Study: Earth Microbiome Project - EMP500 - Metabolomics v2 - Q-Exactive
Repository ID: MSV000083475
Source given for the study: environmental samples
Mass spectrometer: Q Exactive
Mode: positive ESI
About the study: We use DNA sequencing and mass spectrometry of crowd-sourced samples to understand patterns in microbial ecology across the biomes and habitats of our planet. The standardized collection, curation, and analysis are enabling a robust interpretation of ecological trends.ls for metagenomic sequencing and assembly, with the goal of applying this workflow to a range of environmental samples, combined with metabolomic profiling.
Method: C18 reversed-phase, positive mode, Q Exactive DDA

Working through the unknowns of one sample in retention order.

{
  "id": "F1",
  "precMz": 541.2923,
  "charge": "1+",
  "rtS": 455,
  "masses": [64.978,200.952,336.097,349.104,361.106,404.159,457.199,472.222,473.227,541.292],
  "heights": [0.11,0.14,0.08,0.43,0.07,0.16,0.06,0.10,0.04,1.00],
  "ann": ["","","C18H17NaO5+•","C19H18NaO5+","","C23H25NaO5+•","C27H30NaO5+ (C6H12 lost)","C28H33NaO5+•","","precursor"]
}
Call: Best ion formula, uncertain: C33H42NaO5+. Estimated probability 0.54.

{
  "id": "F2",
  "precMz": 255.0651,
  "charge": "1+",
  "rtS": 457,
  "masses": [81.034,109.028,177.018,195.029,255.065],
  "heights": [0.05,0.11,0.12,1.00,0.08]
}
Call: Best ion formula, uncertain: C15H11O4+. May be an in-source fragment. Some main peaks are unassigned, so the spectrum may be mixed.

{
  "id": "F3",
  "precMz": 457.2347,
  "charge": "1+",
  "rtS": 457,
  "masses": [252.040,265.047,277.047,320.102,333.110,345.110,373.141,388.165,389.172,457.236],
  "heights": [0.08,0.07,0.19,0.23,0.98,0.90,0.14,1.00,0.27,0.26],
  "ann": ["","C14H10NaO4+","C15H10NaO4+","C18H17NaO4+•","C19H18NaO4+","C20H18NaO4+","C22H22NaO4+ (C6H12 lost)","C23H25NaO4+•","C23H26NaO4+ (C5H8 lost)","precursor"]
}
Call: Best ion formula, uncertain: C28H34NaO4+. Class: Benzene and substituted derivatives. This ion alone may not settle the call. Estimated probability 0.77.

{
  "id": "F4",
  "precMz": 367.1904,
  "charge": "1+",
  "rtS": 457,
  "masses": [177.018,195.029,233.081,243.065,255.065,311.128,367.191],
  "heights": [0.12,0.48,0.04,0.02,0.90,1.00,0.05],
  "ann": ["C9H5O4+","","C13H13O4+","","C15H11O4+","C19H19O4+ (C4H8 lost)","precursor"]
}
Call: [M+H]+ of C23H26O4; a weak lead is Clusiaphenone B, CC(C)=CCc1c(O)c(CC=C(C)C)c(O)c(C(=O)c2ccccc2)c1O or something close to it. Class: Benzene and substituted derivatives. Estimated probability 0.50.
Structure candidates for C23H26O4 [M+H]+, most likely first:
  Clusiaphenone B, CC(C)=CCc1c(O)c(CC=C(C)C)c(O)c(C(=O)c2ccccc2)c1O 0.30
  not listed 0.70

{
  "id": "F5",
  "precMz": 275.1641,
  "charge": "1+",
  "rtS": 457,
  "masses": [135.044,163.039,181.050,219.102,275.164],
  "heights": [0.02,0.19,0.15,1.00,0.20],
  "ann": ["","C9H7O3+","","C13H15O3+ (C4H8 lost)","precursor"]
}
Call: Best ion formula, uncertain: C17H23O3+. Estimated probability 0.80.
Structure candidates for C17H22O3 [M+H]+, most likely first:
  Nervogenic acid, CC(C)=CCc1cc(C(=O)O)cc(CC=C(C)C)c1O 0.19
  not listed 0.81

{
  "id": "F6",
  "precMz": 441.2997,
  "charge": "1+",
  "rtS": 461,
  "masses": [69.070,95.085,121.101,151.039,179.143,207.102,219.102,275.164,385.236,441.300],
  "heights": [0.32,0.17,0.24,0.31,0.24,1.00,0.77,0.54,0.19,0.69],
  "ann": ["C5H9+","C7H11+","C9H13+","C8H7O3+","C12H19O+","C12H15O3+","C13H15O3+","C17H23O3+","C24H33O4+ (C4H8 lost)","precursor"]
}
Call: Best ion formula, uncertain: C28H41O4+. Estimated probability 0.75.
Structure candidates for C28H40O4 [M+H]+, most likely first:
  CC(C)=CCC(=O)C1=C(O)C2(C)CC(CC=C(C)C)C(C)(C)C(CC=C(C)C)(C1=O)C2=O 0.21
  CC(=O)C1=C(O)C2(CC=C(C)C)CC(CC=C(C)C)C(C)(C)C(CC=C(C)C)(C1=O)C2=O 0.10
  not listed 0.69

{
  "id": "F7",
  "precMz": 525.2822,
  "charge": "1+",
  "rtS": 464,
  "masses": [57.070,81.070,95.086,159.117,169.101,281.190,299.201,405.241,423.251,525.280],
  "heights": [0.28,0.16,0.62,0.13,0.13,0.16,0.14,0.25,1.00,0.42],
  "ann": ["C4H9+","C6H9+","C7H11+","C12H15+","C13H13+","C20H25O+","C20H27O2+","C25H34NaO3+","C25H36NaO4+","precursor"]
}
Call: Best ion formula, uncertain: C29H42NaO7+. Estimated probability 0.65.

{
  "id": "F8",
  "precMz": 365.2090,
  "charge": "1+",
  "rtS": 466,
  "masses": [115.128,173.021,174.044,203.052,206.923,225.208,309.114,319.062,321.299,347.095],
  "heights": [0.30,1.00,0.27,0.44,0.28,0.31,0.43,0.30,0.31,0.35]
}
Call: Best ion formula, uncertain: C22H30NaO3+.

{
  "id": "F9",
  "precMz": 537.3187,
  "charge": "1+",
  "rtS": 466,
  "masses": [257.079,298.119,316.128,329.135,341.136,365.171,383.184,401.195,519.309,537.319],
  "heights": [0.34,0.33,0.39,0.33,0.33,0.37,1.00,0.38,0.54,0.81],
  "ann": ["C13H14NaO4+","C18H18O4+•","C16H21NaO5+•","C17H22NaO5+","C18H22NaO5+","","C21H28NaO5+","","C31H44NaO5+ (H2O lost)","precursor"]
}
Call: Best ion formula, uncertain: C31H46NaO6+. Estimated probability 0.54.

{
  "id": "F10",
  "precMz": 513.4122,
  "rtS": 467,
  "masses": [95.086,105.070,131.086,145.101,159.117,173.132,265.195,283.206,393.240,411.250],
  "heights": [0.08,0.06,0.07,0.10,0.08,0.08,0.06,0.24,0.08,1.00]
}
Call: Small ions: 173.132 C13H17+, 159.117 C12H15+, 145.101 C11H13+, 131.086 C10H11+, 105.070 C8H9+, 95.086 C7H11+.

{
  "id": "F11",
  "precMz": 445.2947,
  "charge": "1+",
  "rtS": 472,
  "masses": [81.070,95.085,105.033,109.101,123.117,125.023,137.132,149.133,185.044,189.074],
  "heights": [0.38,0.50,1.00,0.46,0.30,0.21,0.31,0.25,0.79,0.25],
  "ann": ["C6H9+","C7H11+","C7H5O+","C8H13+","C9H15+","C6H5O3+","C10H17+","C11H17+","C8H9O5+",""]
}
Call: Ion C27H41O5+, likely [M+H]+ of C27H40O5; structure open. Class: Prenol lipids. Estimated probability 0.80.

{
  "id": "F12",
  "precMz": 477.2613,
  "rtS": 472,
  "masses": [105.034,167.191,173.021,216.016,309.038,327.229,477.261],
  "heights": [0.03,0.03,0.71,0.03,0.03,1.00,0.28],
  "ann": ["","","C8H6NaO3+","","","C20H32NaO2+","precursor"]
}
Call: Best ion formula, uncertain: C28H38NaO5+. Estimated probability 0.50.

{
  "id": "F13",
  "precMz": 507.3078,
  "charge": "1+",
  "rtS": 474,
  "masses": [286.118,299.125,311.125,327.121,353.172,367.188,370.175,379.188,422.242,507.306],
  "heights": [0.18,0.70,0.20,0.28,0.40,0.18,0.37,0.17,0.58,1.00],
  "ann": ["C15H19NaO4+•","C16H20NaO4+","C17H20NaO4+","C17H20NaO5+","C20H26NaO4+","C21H28NaO4+","C20H27NaO5+•","C22H28NaO4+","C25H35NaO4+•","precursor"]
}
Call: Best ion formula, uncertain: C30H44NaO5+. Estimated probability 0.52.
Structure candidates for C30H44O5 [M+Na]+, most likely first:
  garcinielliptone M, CC(C)=CCC1CC2(C(=O)C(C)C)C(=O)C(CC=C(C)C)(C(=O)C3=C2OC(C(C)(C)O)C3)C1(C)C 0.09
  CC(C)=CCC1CC2(CC=C(C)C)C(=O)C3=C(OC(C(C)(C)O)C3)C(C(=O)C(C)C)(C2=O)C1(C)C 0.07
  CC(C)=CCC1CC2(CC=C(C)C)C(=O)C(C(=O)C(C)C)(C(=O)C3=C2OC(C(C)(C)O)C3)C1(C)C 0.04
  not listed 0.80

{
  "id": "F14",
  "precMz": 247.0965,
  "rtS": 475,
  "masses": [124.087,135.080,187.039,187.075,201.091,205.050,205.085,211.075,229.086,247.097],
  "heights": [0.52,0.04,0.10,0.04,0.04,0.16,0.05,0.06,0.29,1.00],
  "ann": ["","C9H11O+","C11H7O3+ (C3H8O lost)","C12H11O2+ (C2H4O2 lost)","C13H13O2+ (CH2O2 lost)","C11H9O4+ (C3H6 lost)","C12H13O3+ (C2H2O lost)","C14H11O2+ (2 H2O lost)","C14H13O3+ (H2O lost)","precursor"]
}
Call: Ion C14H15O4+, likely [M+H]+ of C14H14O4; structure open. Estimated probability 0.84.

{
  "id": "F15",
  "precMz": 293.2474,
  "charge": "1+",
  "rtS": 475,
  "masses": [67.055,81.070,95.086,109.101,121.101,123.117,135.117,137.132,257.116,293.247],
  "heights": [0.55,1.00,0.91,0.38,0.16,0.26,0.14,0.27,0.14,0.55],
  "ann": ["C5H7+","C6H9+","C7H11+","C8H13+","C9H13+","C9H15+","C10H15+","C10H17+","","precursor"]
}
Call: Tentatively the lipid FA 18:3 methyl ester (C19H32O2, [M+H]+). Estimated probability 0.58.

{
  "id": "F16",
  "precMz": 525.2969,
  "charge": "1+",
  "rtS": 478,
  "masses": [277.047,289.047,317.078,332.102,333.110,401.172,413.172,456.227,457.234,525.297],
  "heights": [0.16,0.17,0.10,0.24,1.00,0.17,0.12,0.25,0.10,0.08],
  "ann": ["C15H10NaO4+","C16H10NaO4+","C18H14NaO4+","C19H17NaO4+•","C19H18NaO4+","C24H26NaO4+","C25H26NaO4+","C28H33NaO4+•","C28H34NaO4+ (C5H8 lost)","precursor"]
}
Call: Ion C33H42NaO4+, likely [M+Na]+ of C33H42O4; structure open. Estimated probability 0.86.

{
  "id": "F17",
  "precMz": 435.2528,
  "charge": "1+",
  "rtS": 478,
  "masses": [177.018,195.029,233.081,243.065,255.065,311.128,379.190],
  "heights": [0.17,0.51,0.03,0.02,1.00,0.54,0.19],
  "ann": ["C9H5O4+","","","","C15H11O4+","C19H19O4+","C24H27O4+ (C4H8 lost)"]
}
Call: Ion C28H35O4+, likely [M+H]+ of C28H34O4; structure open. Class: Benzene and substituted derivatives. Estimated probability 0.72.

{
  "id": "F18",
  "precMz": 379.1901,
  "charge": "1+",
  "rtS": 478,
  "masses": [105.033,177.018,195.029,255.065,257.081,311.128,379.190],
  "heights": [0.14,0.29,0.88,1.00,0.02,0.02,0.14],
  "ann": ["C7H5O+","C9H5O4+","","C15H11O4+","","","precursor"]
}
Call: Best ion formula, uncertain: C24H27O4+. Estimated probability 0.51.

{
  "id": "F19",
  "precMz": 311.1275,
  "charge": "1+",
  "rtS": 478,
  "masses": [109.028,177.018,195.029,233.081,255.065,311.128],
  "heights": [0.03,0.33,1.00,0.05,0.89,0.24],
  "ann": ["","C9H5O4+","","C13H13O4+ (C6H6 lost)","C15H11O4+ (C4H8 lost)","precursor"]
}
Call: Best ion formula, uncertain: C19H19O4+. May be an in-source fragment. Estimated probability 0.87.

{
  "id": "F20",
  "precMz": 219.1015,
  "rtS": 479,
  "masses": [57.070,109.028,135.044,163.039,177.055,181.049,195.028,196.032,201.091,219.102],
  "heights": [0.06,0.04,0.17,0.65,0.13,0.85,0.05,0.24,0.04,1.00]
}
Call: The ion is C13H15O3+.

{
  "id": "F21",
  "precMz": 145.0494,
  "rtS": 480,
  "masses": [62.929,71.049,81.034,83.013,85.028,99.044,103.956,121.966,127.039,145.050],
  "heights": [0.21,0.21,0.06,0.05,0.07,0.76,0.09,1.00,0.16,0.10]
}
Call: The ion is C6H9O4+.

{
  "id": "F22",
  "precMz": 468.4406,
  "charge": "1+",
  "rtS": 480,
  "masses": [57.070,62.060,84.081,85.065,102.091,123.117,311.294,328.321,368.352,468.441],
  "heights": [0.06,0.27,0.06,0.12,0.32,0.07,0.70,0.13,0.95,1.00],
  "ann": ["C4H9+","C2H8NO+","C5H10N+","C5H9O+","C5H12NO+","C9H15+","C20H39O2+","C20H42NO2+","C23H46NO2+","precursor"]
}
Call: [M+H]+ of C29H57NO3; probably CCCCCCCCCCCCCCCCCC(=O)OCCN1C(C)(C)CC(O)CC1(C)C or a near isomer. Class: Fatty Acyls. Estimated probability 0.72.
Structure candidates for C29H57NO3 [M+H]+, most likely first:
  CCCCCCCCCCCCCCCCCC(=O)OCCN1C(C)(C)CC(O)CC1(C)C 0.72
  not listed 0.28

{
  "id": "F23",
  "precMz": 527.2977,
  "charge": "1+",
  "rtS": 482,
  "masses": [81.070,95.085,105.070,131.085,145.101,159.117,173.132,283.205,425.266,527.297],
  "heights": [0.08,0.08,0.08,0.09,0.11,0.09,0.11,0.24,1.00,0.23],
  "ann": ["C6H9+","C7H11+","C8H9+","C10H11+","C11H13+","C12H15+","C13H17+","C20H27O+","C25H38NaO4+","precursor"]
}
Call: Ion C29H44NaO7+, likely [M+Na]+ of C29H44O7; structure open. A better scan would help confirm this. Estimated probability 0.82.

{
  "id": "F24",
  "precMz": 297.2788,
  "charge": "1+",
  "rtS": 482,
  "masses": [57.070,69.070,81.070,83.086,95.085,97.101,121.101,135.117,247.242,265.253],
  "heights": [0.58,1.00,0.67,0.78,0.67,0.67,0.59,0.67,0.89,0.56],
  "ann": ["C4H9+","C5H9+","C6H9+","C6H11+","C7H11+","C7H13+","C9H13+","C10H15+","C18H31+ (CH6O2 lost)","C18H33O+ (CH4O lost)"]
}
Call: Tentatively the lipid FA 18:1 methyl ester (C19H36O2, [M+H]+). Estimated probability 0.65.

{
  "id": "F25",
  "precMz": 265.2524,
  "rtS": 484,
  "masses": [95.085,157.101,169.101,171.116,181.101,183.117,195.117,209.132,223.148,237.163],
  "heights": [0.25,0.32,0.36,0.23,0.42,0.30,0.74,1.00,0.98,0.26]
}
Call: The ion is C18H33O+. This ion alone may not settle the call.

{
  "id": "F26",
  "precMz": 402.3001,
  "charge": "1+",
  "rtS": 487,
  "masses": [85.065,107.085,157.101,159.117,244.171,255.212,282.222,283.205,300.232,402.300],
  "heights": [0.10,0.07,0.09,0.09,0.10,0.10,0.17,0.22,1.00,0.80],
  "ann": ["C5H9O+","C8H11+","C12H13+","C12H15+","C16H22NO+","C19H27+","C20H28N+","C20H27O+","C20H30NO+","precursor"]
}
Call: Ion C25H40NO3+, likely [M+H]+ of C25H39NO3; structure open. Estimated probability 0.77.
Structure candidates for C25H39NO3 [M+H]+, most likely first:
  CC(OC(=O)C(C)(C)C)C1CCC2C3CCC4NC(=O)C=CC4(C)C3CCC12C 0.09
  C=C1CC23CCC4C(C)(C(N)=O)CCCC4(C)C2CC1C(OC(=O)CC(C)C)C3 (in silico) 0.03
  not listed 0.88

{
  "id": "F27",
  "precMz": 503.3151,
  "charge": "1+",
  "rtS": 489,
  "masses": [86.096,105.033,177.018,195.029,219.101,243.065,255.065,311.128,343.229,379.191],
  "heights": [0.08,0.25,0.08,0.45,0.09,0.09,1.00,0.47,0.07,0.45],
  "ann": ["","C7H5O+","C9H5O4+","","C13H15O3+","C14H11O4+","C15H11O4+","C19H19O4+","","C24H27O4+"]
}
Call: Best ion formula, uncertain: C33H43O4+. Estimated probability 0.83.

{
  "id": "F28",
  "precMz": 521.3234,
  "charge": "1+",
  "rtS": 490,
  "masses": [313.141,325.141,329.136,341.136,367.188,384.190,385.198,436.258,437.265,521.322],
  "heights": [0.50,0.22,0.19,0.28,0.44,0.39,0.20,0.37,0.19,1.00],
  "ann": ["C17H22NaO4+","C18H22NaO4+","C17H22NaO5+","C18H22NaO5+","C21H28NaO4+","C21H29NaO5+•","C21H30NaO5+","C26H37NaO4+•","C26H38NaO4+ (C5H8O lost)","precursor"]
}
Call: [M+Na]+ of C31H46O5; a weak lead is CCC(C)C(=O)C12C(=O)C(CC=C(C)C)=C3OC(C(C)(C)O)CC3(CC(CC=C(C)C)C1(C)C)C2=O or something close to it. This ion alone may not settle the call. Estimated probability 0.51.

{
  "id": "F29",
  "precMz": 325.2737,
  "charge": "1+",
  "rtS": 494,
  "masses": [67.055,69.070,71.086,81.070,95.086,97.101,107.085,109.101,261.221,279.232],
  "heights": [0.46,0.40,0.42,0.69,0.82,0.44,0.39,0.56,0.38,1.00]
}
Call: Mass differences fit C2H6O to 279.232. Small ions: 109.101 C8H13+, 107.085 C8H11+, 97.101 C7H13+, 95.086 C7H11+, 81.070 C6H9+, 71.086 C5H11+, 69.070 C5H9+, 67.055 C5H7+.

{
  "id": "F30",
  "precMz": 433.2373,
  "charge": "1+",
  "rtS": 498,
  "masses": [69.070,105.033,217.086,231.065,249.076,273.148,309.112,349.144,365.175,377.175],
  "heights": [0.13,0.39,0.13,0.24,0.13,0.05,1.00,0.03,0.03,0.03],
  "ann": ["C5H9+","C7H5O+","C13H13O3+","C13H11O4+","","C17H21O3+","C19H17O4+","","",""]
}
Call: Ion C28H33O4+, likely [M+H]+ of C28H32O4; structure open. Class: Benzene and substituted derivatives. Estimated probability 0.88.
Structure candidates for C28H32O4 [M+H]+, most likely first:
  C=C(C)C(CC=C(C)C)Cc1c(O)c2c(c(C(=O)c3ccccc3)c1O)OC(C)(C)C=C2 (in silico) 0.04
  CC(C)=CCCC(C)=CCc1c(O)c2c(c(C(=O)c3ccccc3)c1O)OC(C)(C)C=C2 (in silico) 0.04
  CC(C)=CCCC(C)=CCc1c(O)c(C(=O)c2ccccc2)c(O)c2c1OC(C)(C)C=C2 (in silico) 0.03
  not listed 0.89

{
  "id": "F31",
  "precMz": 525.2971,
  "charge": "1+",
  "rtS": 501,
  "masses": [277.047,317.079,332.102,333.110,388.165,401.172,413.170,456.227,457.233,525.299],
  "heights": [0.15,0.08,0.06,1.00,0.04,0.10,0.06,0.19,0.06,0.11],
  "ann": ["C15H10NaO4+","C18H14NaO4+","","C19H18NaO4+","","C24H26NaO4+","","C28H33NaO4+•","","precursor"]
}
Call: Ion C33H42NaO4+, likely [M+Na]+ of C33H42O4; structure open. Estimated probability 0.85.

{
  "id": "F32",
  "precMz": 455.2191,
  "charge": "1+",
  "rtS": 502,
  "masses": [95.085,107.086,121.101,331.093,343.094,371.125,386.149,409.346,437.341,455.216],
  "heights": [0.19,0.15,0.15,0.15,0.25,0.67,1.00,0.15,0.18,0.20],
  "ann": ["C7H11+","C8H11+","C9H13+","C19H16NaO4+","C20H16NaO4+","C22H20NaO4+ (C6H12 lost)","C23H23NaO4+•","","","precursor"]
}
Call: Ion C28H32NaO4+, likely [M+Na]+ of C28H32O4; structure open. A better scan would help confirm this. Estimated probability 0.88.
Structure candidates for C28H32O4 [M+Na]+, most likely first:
  CC(C)=CCC1(CC=C(C)C)C(O)=C(C(=O)c2ccccc2)C(=O)C2=C1OC(C)(C)C=C2 0.38
  CC(C)=CCOc1cccc2c(=O)c3c(OCC=C(C)C)c(CC=C(C)C)ccc3oc12 0.03
  not listed 0.59

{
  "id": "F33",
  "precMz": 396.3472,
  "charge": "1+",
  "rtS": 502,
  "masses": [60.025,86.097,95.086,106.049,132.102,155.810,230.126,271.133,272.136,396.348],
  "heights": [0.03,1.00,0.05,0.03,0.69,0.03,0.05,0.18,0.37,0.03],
  "ann": ["","C5H12N+","C7H11+","","C6H14NO2+","","","","","precursor"]
}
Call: Ion C24H46NO3+, likely [M+H]+ of C24H45NO3; structure open. Class: Carboxylic acids and derivatives. A better scan would help confirm this. Estimated probability 0.92.

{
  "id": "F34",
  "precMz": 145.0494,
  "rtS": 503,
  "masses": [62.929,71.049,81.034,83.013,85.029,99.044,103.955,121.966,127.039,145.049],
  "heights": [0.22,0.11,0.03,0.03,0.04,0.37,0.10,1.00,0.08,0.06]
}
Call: The ion is C6H9O4+. Some main peaks are unassigned, so the spectrum may be mixed.
